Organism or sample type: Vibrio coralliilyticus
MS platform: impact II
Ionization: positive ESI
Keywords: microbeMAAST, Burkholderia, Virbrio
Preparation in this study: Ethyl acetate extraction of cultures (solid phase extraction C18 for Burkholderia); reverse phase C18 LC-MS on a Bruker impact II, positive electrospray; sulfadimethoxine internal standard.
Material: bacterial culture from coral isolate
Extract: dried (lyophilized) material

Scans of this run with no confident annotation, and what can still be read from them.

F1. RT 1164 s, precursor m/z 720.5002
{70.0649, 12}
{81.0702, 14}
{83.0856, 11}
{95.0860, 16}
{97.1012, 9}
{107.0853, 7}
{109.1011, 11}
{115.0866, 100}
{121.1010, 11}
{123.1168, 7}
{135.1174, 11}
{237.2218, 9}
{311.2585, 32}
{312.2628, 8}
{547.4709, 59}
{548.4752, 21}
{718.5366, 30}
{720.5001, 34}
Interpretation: Fragments with one fitting formula: 135.1174 C10H15+, 123.1168 C9H15+, 121.1010 C9H13+, 115.0866 C5H11N2O+, 109.1011 C8H13+, 107.0853 C8H11+, 97.1012 C7H13+, 95.0860 C7H11+, 83.0856 C6H11+, 81.0702 C6H9+, 70.0649 C4H8N+. Formula: undetermined. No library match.

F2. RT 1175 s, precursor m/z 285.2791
{69.0708, 3} (C5H9+)
{71.0856, 4} (C5H11+)
{81.0697, 4} (C6H9+)
{83.0498, 2} (C5H7O+)
{83.0858, 5} (C6H11+)
{85.1019, 2} (C6H13+)
{93.0704, 2} (C7H9+ (loss of C11H28O2))
{95.0859, 4} (C7H11+ (loss of C11H26O2))
{97.0645, 2} (C6H9O+ (loss of C12H28O))
{97.1017, 3} (C7H13+ (loss of C11H24O2))
{103.0755, 10} (C5H11O2+ (loss of C13H26))
{117.0916, 6} (C6H13O2+ (loss of C12H24))
{285.2787, 100} (C18H37O2+ precursor)
Interpretation: [M+H]+ of C18H36O2; probably Methyl heptadecanoate, CCCCCCCCCCCCCCCCC(=O)OC or a near isomer.
Possible structures for C18H36O2 [M+H]+ (probability): Methyl heptadecanoate, CCCCCCCCCCCCCCCCC(=O)OC (14%); not listed (86%)

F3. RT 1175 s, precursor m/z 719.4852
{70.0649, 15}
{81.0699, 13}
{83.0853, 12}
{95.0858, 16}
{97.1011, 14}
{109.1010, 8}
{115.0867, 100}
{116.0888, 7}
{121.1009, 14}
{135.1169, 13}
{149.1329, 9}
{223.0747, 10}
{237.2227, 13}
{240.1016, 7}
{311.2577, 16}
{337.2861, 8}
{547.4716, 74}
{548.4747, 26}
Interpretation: Fragments with one fitting formula: 149.1329 C11H17+, 135.1169 C10H15+, 121.1009 C9H13+, 115.0867 C5H11N2O+, 109.1010 C8H13+, 97.1011 C7H13+, 95.0858 C7H11+, 83.0853 C6H11+, 81.0699 C6H9+, 70.0649 C4H8N+. Tentative formulas, best first: C40H67N2O9+ 0.21. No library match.

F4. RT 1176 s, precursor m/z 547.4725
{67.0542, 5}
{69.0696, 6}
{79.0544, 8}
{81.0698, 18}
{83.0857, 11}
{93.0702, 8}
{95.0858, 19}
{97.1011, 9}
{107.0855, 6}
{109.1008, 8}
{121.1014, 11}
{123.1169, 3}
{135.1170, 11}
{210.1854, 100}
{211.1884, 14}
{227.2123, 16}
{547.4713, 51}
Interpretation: Ion formula C35H63O4+; adduct and structure open. This scan alone may not settle the call.

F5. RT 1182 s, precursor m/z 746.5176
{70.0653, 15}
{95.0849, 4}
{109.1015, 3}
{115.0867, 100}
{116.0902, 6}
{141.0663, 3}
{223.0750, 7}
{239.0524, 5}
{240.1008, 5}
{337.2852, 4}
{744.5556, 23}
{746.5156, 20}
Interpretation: Fragments with one fitting formula: 115.0867 C5H11N2O+, 70.0653 C4H8N+. Formula: undetermined. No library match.

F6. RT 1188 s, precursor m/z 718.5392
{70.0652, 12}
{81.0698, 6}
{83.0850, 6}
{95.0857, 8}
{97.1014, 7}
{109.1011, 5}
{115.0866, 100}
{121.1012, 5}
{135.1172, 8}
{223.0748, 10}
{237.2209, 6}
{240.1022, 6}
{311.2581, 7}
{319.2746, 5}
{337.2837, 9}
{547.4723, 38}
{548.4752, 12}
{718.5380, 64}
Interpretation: Ion formula C39H77NO8P+; adduct and structure open. This scan alone may not settle the call.

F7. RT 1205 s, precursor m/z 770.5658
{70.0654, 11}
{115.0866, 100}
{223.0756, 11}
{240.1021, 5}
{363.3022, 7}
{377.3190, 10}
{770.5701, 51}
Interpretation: Fragments with one fitting formula: 115.0866 C5H11N2O+, 70.0654 C4H8N+. Formula: undetermined. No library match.

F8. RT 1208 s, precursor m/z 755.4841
{95.0856, 6} (C7H11+)
{109.1010, 5} (C8H13+)
{115.0867, 18}
{195.0029, 100} (C3H9NaO6P+)
{197.0813, 9} (C10H13O4+)
{755.4840, 44} (C39H73NaO10P+ precursor)
Interpretation: Ion C39H73NaO10P+, likely [M+Na]+ of C39H73O10P; structure open. Likely class: Glycerophospholipids.

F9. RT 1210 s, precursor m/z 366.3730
{69.0702, 4} (C5H9+)
{81.0699, 4} (C6H9+)
{83.0856, 12} (C6H11+)
{95.0852, 8} (C7H11+)
{97.0650, 4} (C6H9O+)
{97.1008, 11} (C7H13+)
{100.0757, 6} (C5H10NO+)
{107.0852, 5} (C8H11+)
{109.1010, 6} (C8H13+)
{111.0804, 5} (C7H11O+)
{111.1165, 5} (C8H15+)
{114.0909, 5} (C6H12NO+)
{121.1010, 4} (C9H13+)
{135.1167, 5} (C10H15+)
{331.3355, 6} (C24H43+ (loss of H2O + NH3))
{349.3458, 21} (C24H45O+ (loss of NH3))
{350.3500, 5}
{366.3722, 100} (C24H48NO+ precursor)
Interpretation: Ion C24H48NO+, likely [M+H]+ of C24H47NO; structure open. Likely class: Fatty Acyls.

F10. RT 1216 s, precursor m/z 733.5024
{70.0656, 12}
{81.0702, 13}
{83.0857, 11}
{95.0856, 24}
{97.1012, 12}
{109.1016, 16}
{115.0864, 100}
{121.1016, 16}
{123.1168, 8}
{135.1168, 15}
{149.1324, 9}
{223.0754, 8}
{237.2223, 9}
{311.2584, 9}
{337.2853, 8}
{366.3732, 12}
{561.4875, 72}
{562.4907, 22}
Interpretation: Fragments with one fitting formula: 149.1324 C11H17+, 135.1168 C10H15+, 123.1168 C9H15+, 121.1016 C9H13+, 115.0864 C5H11N2O+, 109.1016 C8H13+, 97.1012 C7H13+, 95.0856 C7H11+, 83.0857 C6H11+, 81.0702 C6H9+, 70.0656 C4H8N+. Formula: undetermined. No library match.

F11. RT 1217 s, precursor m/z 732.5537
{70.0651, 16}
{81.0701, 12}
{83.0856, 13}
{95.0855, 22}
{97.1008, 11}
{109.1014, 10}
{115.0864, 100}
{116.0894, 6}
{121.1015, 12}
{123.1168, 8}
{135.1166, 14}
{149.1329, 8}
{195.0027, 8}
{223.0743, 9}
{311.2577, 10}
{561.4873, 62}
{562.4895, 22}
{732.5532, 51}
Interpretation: Fragments with one fitting formula: 149.1329 C11H17+, 135.1166 C10H15+, 123.1168 C9H15+, 121.1015 C9H13+, 115.0864 C5H11N2O+, 109.1014 C8H13+, 97.1008 C7H13+, 95.0855 C7H11+, 83.0856 C6H11+, 81.0701 C6H9+, 70.0651 C4H8N+. Commonly read as 70.0651 (proline immonium), though other structures fit. Formula: undetermined. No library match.

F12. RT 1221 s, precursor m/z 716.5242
{95.0854, 6} (C7H11+)
{109.1012, 5} (C8H13+)
{115.0872, 27}
{195.0035, 33}
{280.2641, 100} (C18H34NO+)
{281.2672, 22}
{308.2956, 21} (C20H38NO+)
{309.2974, 6}
{549.4916, 8}
Interpretation: Tentative composition C39H75NO8P+. Likely class: Glycerophospholipids.
Possible structures for C39H74NO8P [M+H]+ (probability): CCCCCCC=CCCCCCCCC(=O)NCCOP(=O)(O)OCC(O)COC(=O)CCCCCCCC=CCCCCCCCC (8%); CCCCCCC=CCCCCCCCC(=O)OCC(O)COP(=O)(O)OCCNC(=O)CCCCCCCC=CCCCCCCCC (3%); not listed (89%)

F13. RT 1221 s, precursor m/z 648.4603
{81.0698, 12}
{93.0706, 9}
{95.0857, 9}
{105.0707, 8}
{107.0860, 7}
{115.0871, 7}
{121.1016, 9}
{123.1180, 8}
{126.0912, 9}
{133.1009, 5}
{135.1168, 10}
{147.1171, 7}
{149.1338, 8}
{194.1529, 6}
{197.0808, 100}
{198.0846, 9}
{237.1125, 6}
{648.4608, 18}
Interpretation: Fragments with one fitting formula: 147.1171 C11H15+, 135.1168 C10H15+, 133.1009 C10H13+, 126.0912 C7H12NO+, 121.1016 C9H13+, 115.0871 C5H11N2O+, 107.0860 C8H11+, 95.0857 C7H11+, 81.0698 C6H9+. Formula: undetermined. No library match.

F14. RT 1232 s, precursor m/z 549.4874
{67.0541, 5} (C5H7+)
{69.0697, 7} (C5H9+)
{71.0853, 7} (C5H11+)
{79.0544, 9} (C6H7+)
{81.0698, 34} (C6H9+)
{83.0857, 20} (C6H11+)
{85.1009, 13} (C6H13+)
{93.0701, 11} (C7H9+)
{95.0856, 38} (C7H11+)
{97.1012, 14} (C7H13+)
{107.0858, 7} (C8H11+)
{109.1017, 17} (C8H13+)
{121.1011, 16} (C9H13+)
{123.1163, 6} (C9H15+)
{135.1160, 16} (C10H15+)
{210.1852, 12}
{549.4867, 100} (C35H65O4+ precursor)
Interpretation: Tentative composition C35H65O4+.

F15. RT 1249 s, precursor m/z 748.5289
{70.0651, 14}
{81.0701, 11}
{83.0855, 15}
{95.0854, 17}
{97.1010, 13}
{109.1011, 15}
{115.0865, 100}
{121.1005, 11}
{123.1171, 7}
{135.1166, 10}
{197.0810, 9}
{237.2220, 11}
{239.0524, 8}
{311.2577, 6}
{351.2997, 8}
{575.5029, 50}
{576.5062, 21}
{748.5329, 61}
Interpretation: Fragments with one fitting formula: 135.1166 C10H15+, 123.1171 C9H15+, 121.1005 C9H13+, 115.0865 C5H11N2O+, 109.1011 C8H13+, 97.1010 C7H13+, 95.0854 C7H11+, 83.0855 C6H11+, 81.0701 C6H9+, 70.0651 C4H8N+. Formula: undetermined. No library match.

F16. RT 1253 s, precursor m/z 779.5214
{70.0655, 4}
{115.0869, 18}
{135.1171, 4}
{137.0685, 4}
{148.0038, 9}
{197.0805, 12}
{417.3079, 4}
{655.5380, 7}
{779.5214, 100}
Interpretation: Fragments with one fitting formula: 135.1171 C10H15+, 115.0869 C5H11N2O+, 70.0655 C4H8N+. Commonly read as 70.0655 (proline immonium), though other structures fit. Formula: undetermined. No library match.

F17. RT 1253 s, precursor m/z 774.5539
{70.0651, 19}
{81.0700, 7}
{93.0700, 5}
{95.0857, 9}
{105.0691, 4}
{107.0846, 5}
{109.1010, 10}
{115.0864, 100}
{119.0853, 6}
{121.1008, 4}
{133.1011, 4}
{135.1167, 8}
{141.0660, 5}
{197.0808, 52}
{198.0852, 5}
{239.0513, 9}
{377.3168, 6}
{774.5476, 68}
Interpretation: Fragments with one fitting formula: 135.1167 C10H15+, 119.0853 C9H11+, 115.0864 C5H11N2O+, 109.1010 C8H13+, 95.0857 C7H11+, 81.0700 C6H9+, 70.0651 C4H8N+. Commonly read as 70.0651 (proline immonium), though other structures fit. Formula: undetermined. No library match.

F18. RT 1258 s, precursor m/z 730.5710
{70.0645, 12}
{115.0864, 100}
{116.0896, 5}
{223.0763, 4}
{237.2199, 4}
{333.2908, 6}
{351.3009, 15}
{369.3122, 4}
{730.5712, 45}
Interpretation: Fragments with one fitting formula: 115.0864 C5H11N2O+, 70.0645 C4H8N+. Formula: undetermined. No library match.

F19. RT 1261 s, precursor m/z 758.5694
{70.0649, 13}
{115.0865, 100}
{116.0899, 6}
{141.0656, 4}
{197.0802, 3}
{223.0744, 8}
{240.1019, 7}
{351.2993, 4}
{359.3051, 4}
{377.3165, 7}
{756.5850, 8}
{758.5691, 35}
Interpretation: Fragments with one fitting formula: 115.0865 C5H11N2O+, 70.0649 C4H8N+. Formula: undetermined. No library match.

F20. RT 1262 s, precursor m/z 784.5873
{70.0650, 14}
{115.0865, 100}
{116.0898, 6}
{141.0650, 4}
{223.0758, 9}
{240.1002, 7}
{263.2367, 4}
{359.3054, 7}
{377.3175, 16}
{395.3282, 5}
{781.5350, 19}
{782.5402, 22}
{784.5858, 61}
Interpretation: Fragments with one fitting formula: 115.0865 C5H11N2O+, 70.0650 C4H8N+. Formula: undetermined. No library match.

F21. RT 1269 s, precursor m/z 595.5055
{70.0648, 38} (C4H8N+)
{83.0851, 3}
{95.0854, 4} (C7H11+)
{115.0865, 100} (C5H11N2O+)
{116.0704, 25} (C5H10NO2+)
{116.0888, 6}
{133.0968, 7} (C5H13N2O2+)
{323.2673, 4}
{324.2535, 7} (C19H34NO3+)
{595.5034, 58} (C35H67N2O5+ precursor)
Interpretation: Ion C35H67N2O5+, likely [M+H]+ of C35H66N2O5; structure open. Likely class: Carboxylic acids and derivatives.
Possible structures for C35H66N2O5 [M+H]+ (probability): CCCCCCC=CCCCCCCCC(=O)OC(CCCCCC)CCCCCCC(=O)NC(CCCN)C(=O)O (30%); CCCCC=CCCCCCCCC(=O)OC(CCCCCCCC)CCCCCCC(=O)NC(CCCN)C(=O)O (7%); not listed (63%)

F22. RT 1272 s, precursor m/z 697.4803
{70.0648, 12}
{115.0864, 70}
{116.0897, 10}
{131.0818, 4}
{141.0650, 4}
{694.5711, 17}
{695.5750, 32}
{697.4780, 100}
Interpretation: Fragments with one fitting formula: 131.0818 C5H11N2O2+, 115.0864 C5H11N2O+, 70.0648 C4H8N+. Commonly read as 70.0648 (proline immonium), though other structures fit. Formula: undetermined. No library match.

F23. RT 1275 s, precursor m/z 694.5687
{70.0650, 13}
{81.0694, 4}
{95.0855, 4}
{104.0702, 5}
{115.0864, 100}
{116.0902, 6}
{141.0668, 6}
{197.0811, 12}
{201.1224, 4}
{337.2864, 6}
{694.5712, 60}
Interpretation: Fragments with one fitting formula: 115.0864 C5H11N2O+, 104.0702 C4H10NO2+, 70.0650 C4H8N+. Formula: undetermined. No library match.

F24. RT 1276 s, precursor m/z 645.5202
{70.0650, 26} (C4H8N+)
{91.0541, 4}
{115.0866, 100} (C5H11N2O+)
{116.0709, 20} (C5H10NO2+)
{116.0899, 6}
{133.0967, 9} (C5H13N2O2+)
{159.0754, 4}
{237.2209, 4}
{351.3017, 5} (C21H39N2O2+)
{352.2853, 7} (C21H38NO3+)
{645.5194, 87} (C39H69N2O5+ precursor)
Interpretation: [M+H]+ of C39H68N2O5; a weak lead is CCC=CCC=CCC=CCC=CCCCCC(=O)OC(CCCCCCCC)CCCCCCC(=O)NC(CCCN)C(=O)O or something close to it.
Possible structures for C39H68N2O5 [M+H]+ (probability): CCC=CCC=CCC=CCC=CCCCCC(=O)OC(CCCCCCCC)CCCCCCC(=O)NC(CCCN)C(=O)O (57%); CCC=CCC=CCC=CCC=CCCCCCCC(=O)OC(CCCCCC)CCCCCCC(=O)NC(CCCN)C(=O)O (4%); CCC=CCC=CCC=CCC=CCCC(=O)OC(CCCCCCCCC)CCCCCCCC(=O)NC(CCCN)C(=O)O (4%); not listed (35%)

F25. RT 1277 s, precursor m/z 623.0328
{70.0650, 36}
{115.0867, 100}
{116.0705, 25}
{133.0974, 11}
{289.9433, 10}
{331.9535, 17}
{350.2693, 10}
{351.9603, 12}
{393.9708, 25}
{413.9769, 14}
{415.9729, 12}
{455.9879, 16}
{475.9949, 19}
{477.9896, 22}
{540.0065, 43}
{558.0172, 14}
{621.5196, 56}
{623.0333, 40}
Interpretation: Fragments with one fitting formula: 133.0974 C5H13N2O2+, 116.0705 C5H10NO2+, 115.0867 C5H11N2O+, 70.0650 C4H8N+. Commonly read as 70.0650 (proline immonium), though other structures fit. Formula: undetermined. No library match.
